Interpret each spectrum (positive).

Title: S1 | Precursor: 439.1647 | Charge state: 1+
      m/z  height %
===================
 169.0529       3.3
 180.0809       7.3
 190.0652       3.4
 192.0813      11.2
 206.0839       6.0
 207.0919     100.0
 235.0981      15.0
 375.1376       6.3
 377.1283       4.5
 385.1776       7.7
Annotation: [M+H]+ of C22H23ClN6O2; a weak lead is CC(O)CCc1nc(Cl)c(CO)n1Cc1ccc(-c2ccccc2-c2nn[nH]n2)cc1 or something close to it. RT 363 s.
Structure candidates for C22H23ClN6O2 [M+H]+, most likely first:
- CC(O)CCc1nc(Cl)c(CO)n1Cc1ccc(-c2ccccc2-c2nn[nH]n2)cc1: 0.32
- CCCC(O)c1nc(Cl)c(CO)n1Cc1ccc(-c2ccccc2-c2nn[nH]n2)cc1: 0.06
- not listed: 0.62
Peak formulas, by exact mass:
- 385.1776 C22H21N6O+ (H3ClO lost)
- 377.1283 C20H18ClN6+ (C2H6O2 lost)
- 235.0981 C14H11N4+
- 207.0919 C14H11N2+
- 192.0813 C14H10N+
- 180.0809 C13H10N+

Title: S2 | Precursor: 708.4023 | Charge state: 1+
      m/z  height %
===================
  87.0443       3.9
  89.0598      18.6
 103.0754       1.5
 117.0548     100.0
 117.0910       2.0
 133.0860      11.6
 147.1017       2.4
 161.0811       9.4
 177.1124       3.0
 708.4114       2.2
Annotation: [M+NH4]+ of C30H58O17; a weak lead is COC(=O)COCCOCCOCCOCCOCCOCCOCCOCCOCCOCCOCCOCCOCC(=O)OC or something close to it. RT 366 s.
Structure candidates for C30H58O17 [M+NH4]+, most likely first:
- COC(=O)COCCOCCOCCOCCOCCOCCOCCOCCOCCOCCOCCOCCOCC(=O)OC: 0.41
- O=C(O)CCOCCOCCOCCOCCOCCOCCOCCOCCOCCOCCOCCOCCOCCC(=O)O: 0.30
- not listed: 0.29
Peak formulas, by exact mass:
- 161.0811 C7H13O4+
- 117.0548 C5H9O3+
- 89.0598 C4H9O2+

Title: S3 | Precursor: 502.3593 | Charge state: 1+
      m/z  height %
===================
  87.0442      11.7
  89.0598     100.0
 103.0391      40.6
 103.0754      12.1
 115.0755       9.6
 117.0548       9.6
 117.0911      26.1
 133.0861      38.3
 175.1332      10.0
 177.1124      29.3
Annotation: Ion C23H52NO10+, likely [M+NH4]+ of C23H48O10; structure open. RT 366 s.
Structure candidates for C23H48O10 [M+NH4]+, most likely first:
- CC(CO)OCC(C)OCC(C)OCC(C)OCC(C)OCCOCCOCCOCCO (in silico): 0.09
- CC(O)COC(C)COC(C)COC(C)COC(C)COCCOCCOCCOCCO (in silico): 0.08
- not listed: 0.83
Peak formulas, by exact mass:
- 177.1124 C8H17O4+
- 175.1332 C9H19O3+
- 117.0911 C6H13O2+
- 117.0548 C5H9O3+
- 115.0755 C6H11O2+
- 103.0754 C5H11O2+
- 103.0391 C4H7O3+
- 89.0598 C4H9O2+
- 87.0442 C4H7O2+

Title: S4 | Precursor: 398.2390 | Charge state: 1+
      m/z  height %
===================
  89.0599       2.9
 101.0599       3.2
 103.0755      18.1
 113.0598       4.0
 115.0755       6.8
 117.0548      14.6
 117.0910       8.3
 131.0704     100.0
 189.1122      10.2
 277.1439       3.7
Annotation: Ion C17H36NO9+, likely [M+NH4]+ of C17H32O9; structure open. RT 367 s.
Peak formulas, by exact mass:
- 189.1122 C9H17O4+
- 131.0704 C6H11O3+
- 117.0910 C6H13O2+
- 117.0548 C5H9O3+
- 115.0755 C6H11O2+
- 113.0598 C6H9O2+
- 103.0755 C5H11O2+

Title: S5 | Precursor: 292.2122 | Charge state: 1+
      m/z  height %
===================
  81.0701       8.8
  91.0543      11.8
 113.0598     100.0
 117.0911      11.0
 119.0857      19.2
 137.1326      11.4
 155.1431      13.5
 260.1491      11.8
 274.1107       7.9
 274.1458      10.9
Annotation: Best ion formula, uncertain: C14H30NO5+. RT 362 s.
Peak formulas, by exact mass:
- 155.1431 C10H19O+ (C4H11NO4 lost)
- 137.1326 C10H17+ (C4H13NO5 lost)
- 119.0857 C9H11+ (C5H19NO5 lost)
- 117.0911 C6H13O2+ (C8H17NO3 lost)
- 113.0598 C6H9O2+ (C8H21NO3 lost)
- 91.0543 C7H7+
- 81.0701 C6H9+

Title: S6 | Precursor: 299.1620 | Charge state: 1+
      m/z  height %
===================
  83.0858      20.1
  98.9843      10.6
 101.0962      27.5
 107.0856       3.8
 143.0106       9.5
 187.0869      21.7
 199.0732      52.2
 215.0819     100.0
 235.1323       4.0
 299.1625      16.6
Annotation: Best ion formula, uncertain: C12H28O6P+. RT 365 s.

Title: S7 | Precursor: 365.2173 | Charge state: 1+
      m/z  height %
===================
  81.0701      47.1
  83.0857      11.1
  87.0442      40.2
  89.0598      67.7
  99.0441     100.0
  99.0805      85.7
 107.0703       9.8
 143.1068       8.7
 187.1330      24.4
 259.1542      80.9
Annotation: Ion C17H33O8+, likely [M+H]+ of C17H32O8; structure open. RT 358 s.
Peak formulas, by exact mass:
- 259.1542 C13H23O5+ (C4H10O3 lost)
- 187.1330 C10H19O3+ (C7H14O5 lost)
- 143.1068 C8H15O2+
- 107.0703 C4H11O3+
- 99.0805 C6H11O+
- 99.0441 C5H7O2+
- 89.0598 C4H9O2+
- 87.0442 C4H7O2+
- 83.0857 C6H11+
- 81.0701 C6H9+

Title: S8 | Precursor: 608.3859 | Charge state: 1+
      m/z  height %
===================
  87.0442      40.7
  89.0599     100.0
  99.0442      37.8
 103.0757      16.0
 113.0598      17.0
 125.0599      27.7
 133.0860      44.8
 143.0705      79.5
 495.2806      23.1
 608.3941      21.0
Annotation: [M+NH4]+ of C26H54O14; a weak lead is HO-PEG13-OH, OCCOCCOCCOCCOCCOCCOCCOCCOCCOCCOCCOCCOCCO or something close to it. RT 360 s.
Structure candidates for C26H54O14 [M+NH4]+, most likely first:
- HO-PEG13-OH, OCCOCCOCCOCCOCCOCCOCCOCCOCCOCCOCCOCCOCCO: 0.17
- not listed: 0.83
Peak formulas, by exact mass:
- 495.2806 C23H43O11+ (C3H15NO3 lost)
- 143.0705 C7H11O3+
- 125.0599 C7H9O2+
- 113.0598 C6H9O2+
- 103.0757 C5H11O2+
- 99.0442 C5H7O2+
- 89.0599 C4H9O2+
- 87.0442 C4H7O2+

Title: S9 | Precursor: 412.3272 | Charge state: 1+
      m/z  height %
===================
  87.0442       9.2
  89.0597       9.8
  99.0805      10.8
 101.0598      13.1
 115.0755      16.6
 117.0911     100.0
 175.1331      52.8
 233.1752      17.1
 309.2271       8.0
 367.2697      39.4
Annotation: Best ion formula, uncertain: C20H46NO7+. RT 367 s.
Structure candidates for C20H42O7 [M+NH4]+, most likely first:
- CCOCC(C)OCC(C)OCC(C)OCC(C)OCC(C)OCC(C)O: 0.32
- CCOC(C)COC(C)COC(C)COC(C)COC(C)COC(C)CO: 0.15
- not listed: 0.53
Peak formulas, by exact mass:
- 367.2697 C18H39O7+ (C2H7N lost)
- 309.2271 C15H33O6+ (C5H13NO lost)
- 175.1331 C9H19O3+
- 117.0911 C6H13O2+
- 115.0755 C6H11O2+
- 101.0598 C5H9O2+
- 99.0805 C6H11O+
- 89.0597 C4H9O2+
- 87.0442 C4H7O2+

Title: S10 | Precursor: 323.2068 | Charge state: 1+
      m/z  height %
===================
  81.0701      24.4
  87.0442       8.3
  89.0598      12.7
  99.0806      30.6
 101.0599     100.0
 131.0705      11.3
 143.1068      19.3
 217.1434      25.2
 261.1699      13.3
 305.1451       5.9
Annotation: Best ion formula, uncertain: C15H31O7+. Another ion of the same compound would help confirm this. RT 359 s.
Peak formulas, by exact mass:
- 261.1699 C13H25O5+ (C2H6O2 lost)
- 217.1434 C11H21O4+ (C4H10O3 lost)
- 143.1068 C8H15O2+ (C7H16O5 lost)
- 131.0705 C6H11O3+ (C9H20O4 lost)
- 101.0599 C5H9O2+
- 99.0806 C6H11O+
- 89.0598 C4H9O2+
- 87.0442 C4H7O2+
- 81.0701 C6H9+

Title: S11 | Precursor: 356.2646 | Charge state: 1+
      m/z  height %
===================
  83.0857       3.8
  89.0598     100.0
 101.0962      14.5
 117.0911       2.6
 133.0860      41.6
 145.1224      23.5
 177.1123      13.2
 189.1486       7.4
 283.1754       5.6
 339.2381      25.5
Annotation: Likely CCCCOCCOCCOCCOCCOCCOCCO (C16H34O7, [M+NH4]+). RT 363 s.
Structure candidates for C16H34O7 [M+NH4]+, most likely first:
- CCCCOCCOCCOCCOCCOCCOCCO: 0.70
- CC(C)COCCOCCOCCOCCOCCOCCO: 0.03
- not listed: 0.27
Peak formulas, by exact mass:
- 339.2381 C16H35O7+ (NH3 lost)
- 283.1754 C12H27O7+ from *OCCOCCOCCOCCOCCOCCO
- 189.1486 C10H21O3+ from *CCOCCOCCOCCCC
- 177.1123 C8H17O4+ from *CCOCCOCCOCCO
- 145.1224 C8H17O2+ from *CCOCCOCCCC
- 101.0962 C6H13O+ from *CCOCCCC
- 89.0598 C4H9O2+ from *CCOCCO

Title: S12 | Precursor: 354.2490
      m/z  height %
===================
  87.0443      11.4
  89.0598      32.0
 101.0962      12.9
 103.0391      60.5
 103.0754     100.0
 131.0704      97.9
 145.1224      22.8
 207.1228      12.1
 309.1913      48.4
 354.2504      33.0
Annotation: Ion C16H36NO7+, likely [M+NH4]+ of C16H32O7; structure open. RT 363 s.
Peak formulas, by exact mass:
- 354.2504 C16H36NO7+ precursor
- 309.1913 C14H29O7+ (C2H7N lost)
- 207.1228 C9H19O5+ (C7H17NO2 lost)
- 145.1224 C8H17O2+
- 131.0704 C6H11O3+
- 103.0754 C5H11O2+
- 103.0391 C4H7O3+
- 101.0962 C6H13O+
- 89.0598 C4H9O2+
- 87.0443 C4H7O2+

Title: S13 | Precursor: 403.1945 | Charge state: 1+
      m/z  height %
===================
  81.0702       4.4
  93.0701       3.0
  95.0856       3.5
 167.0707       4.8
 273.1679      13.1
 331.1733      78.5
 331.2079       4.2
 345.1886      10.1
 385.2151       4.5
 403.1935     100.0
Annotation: Ion C17H32NaO9+, likely [M+Na]+ of C17H32O9; structure open. This scan alone may not settle the call. RT 368 s.
Structure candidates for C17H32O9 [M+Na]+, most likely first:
- C=CCOCCOCCOCCOCCOCCOCCOCC(=O)O: 0.15
- C=COCCOCCOCCOCCOCCOCCOCCC(=O)O: 0.09
- C=CC(=O)OCCOCCOCCOCCOCCOCCOCCO: 0.03
- not listed: 0.73
Peak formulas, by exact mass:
- 403.1935 C17H32NaO9+ precursor
- 345.1886 C15H30NaO7+ (C2H2O2 lost)
- 331.1733 C14H28NaO7+ (C3H4O2 lost)
- 273.1679 C12H26NaO5+ (C5H6O4 lost)
- 167.0707 C9H11O3+
- 95.0856 C7H11+
- 81.0702 C6H9+

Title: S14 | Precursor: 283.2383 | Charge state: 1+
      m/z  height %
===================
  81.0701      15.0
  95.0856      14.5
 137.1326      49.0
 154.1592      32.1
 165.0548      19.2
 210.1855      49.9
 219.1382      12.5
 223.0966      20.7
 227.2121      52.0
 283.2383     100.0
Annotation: [M+H]+ of C16H30N2O2; a weak lead is CCC(=O)NCC1(C)CC(NC(=O)CC)CC(C)(C)C1 or something close to it. RT 366 s.
Structure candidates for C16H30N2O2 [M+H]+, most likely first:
- CCC(=O)NCC1(C)CC(NC(=O)CC)CC(C)(C)C1: 0.29
- not listed: 0.71
Peak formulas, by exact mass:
- 283.2383 C16H31N2O2+ precursor
- 227.2121 C13H27N2O+ (C3H4O lost)
- 210.1855 C13H24NO+ (C3H7NO lost)
- 154.1592 C10H20N+ (C6H11NO2 lost)
- 137.1326 C10H17+ (C6H14N2O2 lost)
- 95.0856 C7H11+ (C9H20N2O2 lost)
- 81.0701 C6H9+

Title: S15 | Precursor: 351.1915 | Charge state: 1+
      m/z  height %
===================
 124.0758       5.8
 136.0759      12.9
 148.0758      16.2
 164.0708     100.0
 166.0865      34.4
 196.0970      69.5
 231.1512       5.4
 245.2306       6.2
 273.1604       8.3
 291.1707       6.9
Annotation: Best ion formula, uncertain: C18H27N2O5+. RT 367 s.
Peak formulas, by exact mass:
- 291.1707 C16H23N2O3+ (C2H4O2 lost)
- 273.1604 C16H21N2O2+ (C2H6O3 lost)
- 196.0970 C10H14NO3+ (C8H13NO2 lost)
- 166.0865 C9H12NO2+ (C9H15NO3 lost)
- 164.0708 C9H10NO2+ (C9H17NO3 lost)
- 148.0758 C9H10NO+
- 136.0759 C8H10NO+
- 124.0758 C7H10NO+

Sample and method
Source given for the study: environmental samples
Mass spectrometer: Q Exactive
Study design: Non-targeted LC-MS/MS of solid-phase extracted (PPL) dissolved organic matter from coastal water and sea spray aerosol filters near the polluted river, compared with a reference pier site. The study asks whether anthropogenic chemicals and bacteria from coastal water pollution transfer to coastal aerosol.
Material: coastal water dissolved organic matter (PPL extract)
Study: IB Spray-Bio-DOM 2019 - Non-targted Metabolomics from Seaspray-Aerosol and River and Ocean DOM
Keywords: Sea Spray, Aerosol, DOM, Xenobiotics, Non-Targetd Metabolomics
